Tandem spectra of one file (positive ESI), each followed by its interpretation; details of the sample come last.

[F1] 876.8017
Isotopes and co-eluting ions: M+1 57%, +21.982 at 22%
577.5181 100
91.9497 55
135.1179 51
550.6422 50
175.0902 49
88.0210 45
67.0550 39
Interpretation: Ion formula probably C55H106NO6+. RT = 27.5 min Collision energy 27.5.

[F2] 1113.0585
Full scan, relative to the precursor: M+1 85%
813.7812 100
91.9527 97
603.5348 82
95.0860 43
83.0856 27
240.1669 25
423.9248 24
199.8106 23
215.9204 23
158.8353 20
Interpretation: The ion is C72H138NO6+. A better scan would help confirm this. Some main peaks are unassigned, so the spectrum may be mixed. RT = 23.2 min Collision energy 27.5.

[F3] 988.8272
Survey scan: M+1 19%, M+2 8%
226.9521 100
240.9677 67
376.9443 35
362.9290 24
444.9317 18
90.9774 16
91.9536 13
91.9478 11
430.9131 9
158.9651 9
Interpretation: Likely salt cluster ion: C15H16O28Na15+. (p = 0.92). RT = 36.7 min Collision energy 27.5.

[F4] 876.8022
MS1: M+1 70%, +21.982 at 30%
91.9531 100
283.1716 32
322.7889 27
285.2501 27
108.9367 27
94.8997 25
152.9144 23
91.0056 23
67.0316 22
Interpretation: Ion formula probably C55H106NO6+. Some main peaks are unassigned, so the spectrum may be mixed. RT = 30.8 min Collision energy 27.5.

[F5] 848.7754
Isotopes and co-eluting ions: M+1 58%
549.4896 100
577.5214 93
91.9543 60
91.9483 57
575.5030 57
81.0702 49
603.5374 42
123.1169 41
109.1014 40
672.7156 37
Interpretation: Ion C53H102NO6+, likely [M+NH4]+ of C53H98O6; structure open. Likely class: Glycerolipids. (p = 0.76). RT = 23.3 min Collision energy 27.5.
Peaks: 603.5374 C39H71O4+ | 577.5214 C37H69O4+ | 575.5030 C37H67O4+ | 549.4896 C35H65O4+ | 123.1169 C9H15+ | 109.1014 C8H13+ | 81.0702 C6H9+

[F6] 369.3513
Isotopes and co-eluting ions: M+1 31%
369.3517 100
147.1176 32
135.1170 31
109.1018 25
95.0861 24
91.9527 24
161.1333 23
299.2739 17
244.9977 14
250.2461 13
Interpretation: Ion formula probably C27H45+. (p = 0.71). RT = 27.5 min Collision energy 27.5.
Candidates for C27H44 [M+H]+, with the chance of each: 9,10-seco-5,7,10(19)-cholestatriene, C=C1CCCCC1=CC=C1CCCC2(C)C1CCC2C(C)CCCC(C)C: 0.17 | C=CC(C(C)C)C(C)C1CCC2C3CC=C4CCCCC4(C)C3CCC12C: 0.09 | CC(C)=CCCC(C)C1CCC2C3CCC4=CCCCC4(C)C3CCC12C: 0.06 | CC(C)=CCCC(C)C1CCC2C3CC=C4CCCCC4(C)C3CCC12C: 0.05 | CC(CCCC1CC1)C1CCC2C3CC=C4CCCCC4(C)C3CCC12C: 0.04 | none of these: 0.59
Peaks: 369.3517 C27H45+ precursor | 299.2739 C22H35+ loss of C5H10 | 161.1333 C12H17+ | 147.1176 C11H15+ | 135.1170 C10H15+ | 109.1018 C8H13+ | 95.0861 C7H11+

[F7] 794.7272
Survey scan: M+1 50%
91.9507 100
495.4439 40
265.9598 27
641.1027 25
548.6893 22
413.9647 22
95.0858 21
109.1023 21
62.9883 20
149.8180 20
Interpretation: Ion formula probably C49H96NO6+. A better scan would help confirm this. Some main peaks are unassigned, so the spectrum may be mixed. RT = 22.8 min Collision energy 27.5.

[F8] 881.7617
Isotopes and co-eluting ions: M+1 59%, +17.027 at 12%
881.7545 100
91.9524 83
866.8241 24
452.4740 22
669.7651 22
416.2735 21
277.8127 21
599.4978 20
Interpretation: Ion formula probably C57H101O6+. This ion alone may not settle the call. Some main peaks are unassigned, so the spectrum may be mixed. RT = 24.1 min Collision energy 27.5.

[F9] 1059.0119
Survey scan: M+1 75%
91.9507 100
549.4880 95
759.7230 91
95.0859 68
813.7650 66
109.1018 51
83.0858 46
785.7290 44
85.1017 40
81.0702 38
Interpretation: Small ions: 109.1018 C8H13+, 95.0859 C7H11+, 85.1017 C6H13+, 83.0858 C6H11+, 81.0702 C6H9+. Formula: undetermined. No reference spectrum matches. RT = 22.9 min Collision energy 27.5.

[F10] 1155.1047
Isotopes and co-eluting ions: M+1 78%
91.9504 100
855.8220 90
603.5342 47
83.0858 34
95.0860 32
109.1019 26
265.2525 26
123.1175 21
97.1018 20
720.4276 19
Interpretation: Small ions: 123.1175 C9H15+, 109.1019 C8H13+, 97.1018 C7H13+, 95.0860 C7H11+, 83.0858 C6H11+. Formula: undetermined. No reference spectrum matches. RT = 23.7 min Collision energy 27.5.

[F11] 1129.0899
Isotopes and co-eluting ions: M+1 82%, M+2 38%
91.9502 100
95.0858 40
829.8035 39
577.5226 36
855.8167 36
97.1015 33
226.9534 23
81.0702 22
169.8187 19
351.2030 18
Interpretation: Small ions: 97.1015 C7H13+, 95.0858 C7H11+, 81.0702 C6H9+. Formula: undetermined. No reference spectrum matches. RT = 23.8 min Collision energy 27.5.

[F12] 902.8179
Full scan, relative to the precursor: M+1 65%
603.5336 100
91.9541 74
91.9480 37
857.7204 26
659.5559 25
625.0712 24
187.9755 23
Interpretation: The ion is C57H108NO6+. Some main peaks are unassigned, so the spectrum may be mixed. RT = 27.0 min Collision energy 27.5.

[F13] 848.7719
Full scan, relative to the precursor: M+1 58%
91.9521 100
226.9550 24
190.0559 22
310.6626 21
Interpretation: Ion formula probably C53H102NO6+. A better scan would help confirm this. Some main peaks are unassigned, so the spectrum may be mixed. RT = 25.1 min Collision energy 27.5.

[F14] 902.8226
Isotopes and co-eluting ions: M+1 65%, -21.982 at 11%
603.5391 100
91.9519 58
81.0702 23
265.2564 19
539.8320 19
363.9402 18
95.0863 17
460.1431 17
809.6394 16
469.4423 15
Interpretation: Ion formula probably C57H108NO6+. RT = 23.3 min Collision energy 27.5.
Peaks: 603.5391 C39H71O4+ | 469.4423 C33H57O+ | 95.0863 C7H11+ | 81.0702 C6H9+

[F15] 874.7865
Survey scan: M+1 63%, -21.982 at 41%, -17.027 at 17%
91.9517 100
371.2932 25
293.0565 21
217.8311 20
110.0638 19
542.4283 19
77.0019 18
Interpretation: Ion formula probably C55H104NO6+. A better scan would help confirm this. Some main peaks are unassigned, so the spectrum may be mixed. RT = 27.0 min Collision energy 27.5.

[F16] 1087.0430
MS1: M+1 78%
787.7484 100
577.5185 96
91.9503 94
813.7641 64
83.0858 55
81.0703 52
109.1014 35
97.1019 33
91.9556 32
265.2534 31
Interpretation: Small ions: 109.1014 C8H13+, 97.1019 C7H13+, 83.0858 C6H11+, 81.0703 C6H9+. Formula: undetermined. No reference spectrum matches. RT = 23.3 min Collision energy 27.5.

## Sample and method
Source: Mus musculus
MS platform: Thermo Q Exactive Orbitrap
Sample metadata: medium: linoleic acid-enriched diet; treatment: vehicle; material: blood plasma; diet: LA; chromatography: Reversed phase; Thermo Acclaim C30 (150 x 2.1mm,3um); sample source: Plasma
Project: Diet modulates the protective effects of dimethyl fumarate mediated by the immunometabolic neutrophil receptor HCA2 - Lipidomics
